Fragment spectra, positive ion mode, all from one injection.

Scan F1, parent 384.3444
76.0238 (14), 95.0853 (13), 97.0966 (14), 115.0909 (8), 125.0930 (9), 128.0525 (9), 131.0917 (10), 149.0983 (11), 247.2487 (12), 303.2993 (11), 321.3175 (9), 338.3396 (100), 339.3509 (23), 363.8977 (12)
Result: C23H46NO3+; most likely C23H45NO3 as [M+H]+. No structure assigned. A better scan would help confirm this. Confidence 0.84. Elutes at 7.7 min.
Peak formulas, by exact mass: 338.3396 = C22H44NO+ loss of CH2O2 | 95.0853 = C7H11+

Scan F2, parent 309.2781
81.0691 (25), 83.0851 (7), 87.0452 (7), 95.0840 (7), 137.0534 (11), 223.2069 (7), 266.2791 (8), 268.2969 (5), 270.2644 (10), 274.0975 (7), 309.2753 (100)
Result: Fragments with one fitting formula: 83.0851 C6H11+, 81.0691 C6H9+. Elutes at 7.7 min.

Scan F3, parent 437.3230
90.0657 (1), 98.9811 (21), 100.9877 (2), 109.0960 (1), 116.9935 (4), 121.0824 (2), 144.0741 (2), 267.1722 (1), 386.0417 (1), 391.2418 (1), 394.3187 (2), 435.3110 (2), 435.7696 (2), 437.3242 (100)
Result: Ion formula probably C24H46NaO5+. Another ion of the same compound would help confirm this. Elutes at 7.8 min.

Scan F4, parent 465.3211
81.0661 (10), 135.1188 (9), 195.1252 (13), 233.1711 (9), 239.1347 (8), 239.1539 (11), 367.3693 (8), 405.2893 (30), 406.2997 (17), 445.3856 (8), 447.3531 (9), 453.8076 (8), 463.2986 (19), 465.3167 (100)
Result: Ion formula probably C27H45O6+. A better scan would help confirm this. Elutes at 7.8 min.

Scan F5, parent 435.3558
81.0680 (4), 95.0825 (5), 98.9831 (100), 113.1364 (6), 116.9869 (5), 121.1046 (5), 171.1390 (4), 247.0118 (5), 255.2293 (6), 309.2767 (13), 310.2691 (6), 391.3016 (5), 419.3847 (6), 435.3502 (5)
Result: Ion formula probably C24H48N2NaO3+. A better scan would help confirm this. Confidence 0.68. Elutes at 7.8 min.
Peak formulas, by exact mass: 435.3502 = precursor | 310.2691 = C17H37NNaO2+ loss of C7H11NO
Structure candidates for C24H48N2O3 [M+Na]+, most likely first: 2-amino-6-(octadecanoylamino)hexanoic acid, CCCCCCCCCCCCCCCCCC(=O)NCCCCC(N)C(=O)O, p=0.34 | other, p=0.66

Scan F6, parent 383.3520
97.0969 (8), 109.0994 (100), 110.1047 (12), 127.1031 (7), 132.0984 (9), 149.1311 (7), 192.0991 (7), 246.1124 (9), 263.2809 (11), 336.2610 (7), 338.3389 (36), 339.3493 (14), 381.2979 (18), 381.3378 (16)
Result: Ion formula probably C24H47O3+. A better scan would help confirm this. Much of the strong signal is not assigned to this ion. Elutes at 7.8 min.

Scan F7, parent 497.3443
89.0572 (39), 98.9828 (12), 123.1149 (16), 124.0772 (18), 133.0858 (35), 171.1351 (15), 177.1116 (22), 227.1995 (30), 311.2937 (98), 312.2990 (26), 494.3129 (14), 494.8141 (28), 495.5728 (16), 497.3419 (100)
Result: Ion formula probably C26H50NaO7+. Confidence 0.57. Elutes at 7.9 min.
Peak formulas, by exact mass: 497.3419 = precursor | 311.2937 = C20H39O2+ loss of C6H11NaO5 | 227.1995 = C14H27O2+

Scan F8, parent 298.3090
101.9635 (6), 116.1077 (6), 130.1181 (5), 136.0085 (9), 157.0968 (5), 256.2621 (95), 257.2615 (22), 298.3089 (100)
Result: C19H40NO+; most likely C19H39NO as [M+H]+. No structure assigned. A better scan would help confirm this. Confidence 0.91. Elutes at 7.9 min.
Peak formulas, by exact mass: 298.3089 = precursor | 256.2621 = C16H34NO+ loss of C3H6 | 116.1077 = C6H14NO+ loss of C13H26

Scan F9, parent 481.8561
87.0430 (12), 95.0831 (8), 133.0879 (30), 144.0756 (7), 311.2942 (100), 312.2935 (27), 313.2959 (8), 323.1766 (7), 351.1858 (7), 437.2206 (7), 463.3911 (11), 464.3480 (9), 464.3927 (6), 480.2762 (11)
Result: Fragments with one fitting formula: 144.0756 C5H10N3O2+, 87.0430 C4H7O2+. Elutes at 7.9 min.

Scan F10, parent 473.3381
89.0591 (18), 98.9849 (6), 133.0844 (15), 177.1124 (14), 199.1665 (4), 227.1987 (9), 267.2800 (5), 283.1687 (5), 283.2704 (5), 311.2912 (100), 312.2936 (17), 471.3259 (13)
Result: Ion formula probably C28H45N2O4+. A better scan would help confirm this. Elutes at 7.9 min.

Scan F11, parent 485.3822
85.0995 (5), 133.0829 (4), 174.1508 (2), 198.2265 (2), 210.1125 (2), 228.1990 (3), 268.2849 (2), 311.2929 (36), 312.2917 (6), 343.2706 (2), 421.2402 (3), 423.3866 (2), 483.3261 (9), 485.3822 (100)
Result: Ion formula probably C28H53O6+. A better scan would help confirm this. Confidence 0.78. Elutes at 8.0 min.
Peak formulas, by exact mass: 485.3822 = precursor | 311.2929 = C20H39O2+ loss of C8H14O4
Structure candidates for C28H52O6 [M+H]+, most likely first: C=C(C)C(=O)OCCOCCOCCOC(=O)CCCCCCCCCCCCCCCCC, p=0.20 | other, p=0.80

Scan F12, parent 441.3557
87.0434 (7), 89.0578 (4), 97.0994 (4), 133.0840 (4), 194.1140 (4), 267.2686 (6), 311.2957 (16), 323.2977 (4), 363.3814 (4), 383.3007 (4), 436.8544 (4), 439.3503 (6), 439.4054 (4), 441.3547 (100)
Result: Ion formula probably C26H49O5+. A better scan would help confirm this. Elutes at 8.0 min.

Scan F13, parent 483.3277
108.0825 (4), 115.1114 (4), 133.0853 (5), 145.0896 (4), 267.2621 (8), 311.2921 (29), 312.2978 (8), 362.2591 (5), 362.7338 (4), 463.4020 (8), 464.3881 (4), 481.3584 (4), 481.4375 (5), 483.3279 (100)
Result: Ion formula probably C25H48NaO7+. Another ion of the same compound would help confirm this. Elutes at 8.0 min.

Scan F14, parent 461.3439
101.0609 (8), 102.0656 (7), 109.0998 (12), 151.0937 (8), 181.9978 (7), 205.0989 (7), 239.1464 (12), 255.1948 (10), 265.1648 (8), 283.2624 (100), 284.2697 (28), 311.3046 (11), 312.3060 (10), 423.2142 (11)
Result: Ion formula probably C25H49O7+. A better scan would help confirm this. Confidence 0.70. Elutes at 8.0 min.
Peak formulas, by exact mass: 283.2624 = C18H35O2+ loss of C7H14O5 | 265.1648 = C12H25O6+ loss of C13H24O | 255.1948 = C15H27O3+
Structure candidates for C25H48O7 [M+H]+, most likely first: CCCCCCCCCCCCCCCC(=O)OCCOCCOCCOCC(=O)OC, p=0.10 | CCCCCCCCCCCCCCCC(=O)OCCOCCOCCOCCC(=O)O, p=0.06 | other, p=0.84

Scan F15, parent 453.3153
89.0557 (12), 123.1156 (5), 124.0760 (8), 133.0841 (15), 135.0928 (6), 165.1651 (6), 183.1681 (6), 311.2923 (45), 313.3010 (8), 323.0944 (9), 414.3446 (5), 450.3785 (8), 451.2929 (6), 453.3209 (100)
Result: Ion formula probably C24H46NaO6+. A better scan would help confirm this. Elutes at 8.0 min.

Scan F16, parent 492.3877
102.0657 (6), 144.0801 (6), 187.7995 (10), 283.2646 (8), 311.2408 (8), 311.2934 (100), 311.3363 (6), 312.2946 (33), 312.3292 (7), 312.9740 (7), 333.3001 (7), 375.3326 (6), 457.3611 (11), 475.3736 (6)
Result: Ion formula probably C26H54NO7+. Another ion of the same compound would help confirm this. Confidence 0.60. Elutes at 8.1 min.
Peak formulas, by exact mass: 333.3001 = C19H41O4+ loss of C7H13NO3 | 311.2934 = C20H39O2+ loss of C6H15NO5

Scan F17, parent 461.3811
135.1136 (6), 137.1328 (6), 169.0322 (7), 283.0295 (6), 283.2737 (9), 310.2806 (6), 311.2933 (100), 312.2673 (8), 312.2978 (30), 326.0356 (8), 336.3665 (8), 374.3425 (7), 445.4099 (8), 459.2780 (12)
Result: C26H53O6+; most likely C26H52O6 as [M+H]+. No structure assigned. A better scan would help confirm this. Confidence 0.82. Elutes at 8.1 min.
Peak formulas, by exact mass: 311.2933 = C20H39O2+ loss of C6H14O4 | 137.1328 = C10H17+
Structure candidates for C26H52O6 [M+H]+, most likely first: 2-[2-[2-(2-hydroxyethoxy)ethoxy]ethoxy]ethyl octadecanoate, CCCCCCCCCCCCCCCCCC(=O)OCCOCCOCCOCCO, p=0.30 | other, p=0.70

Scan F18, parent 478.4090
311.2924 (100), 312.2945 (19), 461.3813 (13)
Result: The ion is C26H56NO6+. Much of the strong signal is not assigned to this ion. Elutes at 8.2 min.

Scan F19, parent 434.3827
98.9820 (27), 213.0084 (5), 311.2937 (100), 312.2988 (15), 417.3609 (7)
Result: The ion is C24H52NO5+. Much of the strong signal is not assigned to this ion. Elutes at 8.2 min.

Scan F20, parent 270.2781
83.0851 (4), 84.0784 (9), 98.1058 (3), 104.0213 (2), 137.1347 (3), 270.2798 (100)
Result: The ion is C17H36NO+. A better scan would help confirm this. Elutes at 8.2 min.

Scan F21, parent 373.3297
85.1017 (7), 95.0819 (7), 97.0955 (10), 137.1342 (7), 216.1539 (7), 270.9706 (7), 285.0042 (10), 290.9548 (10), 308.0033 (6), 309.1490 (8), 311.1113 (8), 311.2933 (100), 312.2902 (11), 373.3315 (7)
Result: Ion formula probably C22H45O4+. Confidence 0.61. Elutes at 8.2 min.
Peak formulas, by exact mass: 373.3315 = precursor | 311.2933 = C20H39O2+ loss of C2H6O2 | 85.1017 = C6H13+
Structure candidates for C22H44O4 [M+H]+, most likely first: 2-(2-hydroxyethoxy)ethyl octadecanoate, CCCCCCCCCCCCCCCCCC(=O)OCCOCCO, p=0.38 | 2-(2-hydroxyethoxy)ethyl 16-methylheptadecanoate, CC(C)CCCCCCCCCCCCCCC(=O)OCCOCCO, p=0.07 | other, p=0.55

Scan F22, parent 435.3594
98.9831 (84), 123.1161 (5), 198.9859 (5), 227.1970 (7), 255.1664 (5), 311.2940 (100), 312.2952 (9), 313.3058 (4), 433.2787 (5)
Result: The ion is C24H52O4P+. A better scan would help confirm this. Elutes at 8.3 min.

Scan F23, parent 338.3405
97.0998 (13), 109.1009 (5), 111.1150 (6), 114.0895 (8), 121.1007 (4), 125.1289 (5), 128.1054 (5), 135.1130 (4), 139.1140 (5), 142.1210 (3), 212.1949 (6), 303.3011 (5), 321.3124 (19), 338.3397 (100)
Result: The ion is C22H44NO+. A better scan would help confirm this. Elutes at 8.4 min.

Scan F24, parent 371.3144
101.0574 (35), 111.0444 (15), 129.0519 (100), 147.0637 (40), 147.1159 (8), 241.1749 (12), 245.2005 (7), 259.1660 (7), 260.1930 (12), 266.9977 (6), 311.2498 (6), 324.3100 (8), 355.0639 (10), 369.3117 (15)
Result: The ion is C22H43O4+. A better scan would help confirm this. Much of the strong signal is not assigned to this ion. Elutes at 8.4 min.

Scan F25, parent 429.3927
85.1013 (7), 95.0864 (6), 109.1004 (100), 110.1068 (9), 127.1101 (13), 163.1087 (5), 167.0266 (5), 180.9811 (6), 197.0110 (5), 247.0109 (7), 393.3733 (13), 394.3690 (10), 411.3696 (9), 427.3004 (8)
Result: The ion is C26H53O4+. A better scan would help confirm this. Confidence 0.91. Elutes at 8.4 min.
Peak formulas, by exact mass: 393.3733 = C26H49O2+ loss of 2 H2O | 109.1004 = C8H13+ | 95.0864 = C7H11+ | 85.1013 = C6H13+

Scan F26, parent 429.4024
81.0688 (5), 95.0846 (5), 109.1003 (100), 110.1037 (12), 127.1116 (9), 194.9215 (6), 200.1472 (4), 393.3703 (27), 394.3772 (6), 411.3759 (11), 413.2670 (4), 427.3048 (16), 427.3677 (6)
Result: Fragments with one fitting formula: 109.1003 C8H13+. Ranked ion formulas (unconfirmed): C25H53N2O3+, score 0.09. Elutes at 8.4 min.

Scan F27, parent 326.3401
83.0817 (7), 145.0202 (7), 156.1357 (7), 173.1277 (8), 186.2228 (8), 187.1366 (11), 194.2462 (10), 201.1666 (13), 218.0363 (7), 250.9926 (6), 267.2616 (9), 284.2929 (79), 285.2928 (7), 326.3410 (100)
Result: The ion is C21H44NO+. A better scan would help confirm this. Confidence 0.91. Elutes at 8.4 min.
Peak formulas, by exact mass: 284.2929 = C18H38NO+ loss of C3H6
Structure candidates for C21H43NO [M+H]+, most likely first: N-propan-2-yloctadecanamide, CCCCCCCCCCCCCCCCCC(=O)NC(C)C, p=0.10 | 16-methyl-N-propan-2-ylheptadecanamide, CC(C)CCCCCCCCCCCCCCC(=O)NC(C)C, p=0.05 | other, p=0.85

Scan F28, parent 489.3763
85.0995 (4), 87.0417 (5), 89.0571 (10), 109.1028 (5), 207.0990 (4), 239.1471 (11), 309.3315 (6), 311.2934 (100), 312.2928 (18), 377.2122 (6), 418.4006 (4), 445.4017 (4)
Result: The ion is C27H53O7+. A better scan would help confirm this. Confidence 0.95. Elutes at 8.5 min.
Peak formulas, by exact mass: 311.2934 = C20H39O2+ loss of C7H14O5 | 239.1471 = C10H23O6+

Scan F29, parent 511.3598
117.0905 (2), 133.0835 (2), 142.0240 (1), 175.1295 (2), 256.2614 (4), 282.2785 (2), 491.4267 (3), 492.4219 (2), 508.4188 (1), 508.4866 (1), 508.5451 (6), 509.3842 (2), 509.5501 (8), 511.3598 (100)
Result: Ion formula probably C27H52NaO7+. Another ion of the same compound would help confirm this. Elutes at 8.5 min.

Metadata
Source: Homo sapiens
MS platform: maXis
Study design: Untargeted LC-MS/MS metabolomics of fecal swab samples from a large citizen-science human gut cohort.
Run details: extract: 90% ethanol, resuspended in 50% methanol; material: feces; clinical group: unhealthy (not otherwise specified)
Study: AmericanGut3K dataset
